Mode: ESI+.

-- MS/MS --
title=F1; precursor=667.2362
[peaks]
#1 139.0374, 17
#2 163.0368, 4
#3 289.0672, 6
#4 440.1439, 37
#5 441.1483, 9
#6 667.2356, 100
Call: [M+Na]+ of C33H40O13; a weak lead is COc1cc(C2OCC3C(c4cc(OC)c(OC(CO)C(O)c5ccc(OC)c(O)c5OC)c(OC)c4)OCC23)cc(OC)c1O or something close to it. Class: Furanoid lignans. Confidence 0.52. Elutes at 4.8 min.
Chance of each structure for C33H40O13 [M+Na]+: COc1cc(C(O)C(CO)Oc2c(OC)cc(C3OCC4C(c5cc(OC)c(O)c(OC)c5)OCC34)cc2OC)cc(OC)c1O, p=11% | COc1cc(C2OCC3C(c4cc(OC)c(OC(CO)C(O)c5ccc(OC)c(O)c5OC)c(OC)c4)OCC23)cc(OC)c1O, p=9% | something else, p=80%
Assigned peaks: m/z 139.0374 C7H7O3+ | m/z 163.0368 C7H8NaO3+ | m/z 667.2356 C33H40NaO13+ precursor

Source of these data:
Source given for the study: food metagenome
Acquired on: maXis
Sample: material: Green tea; extract: ethanol; method: C18 reversed-phase UHPLC, maXis Impact, positive mode
Project: Sytem wide MS class 2018 FoodOmics - Full
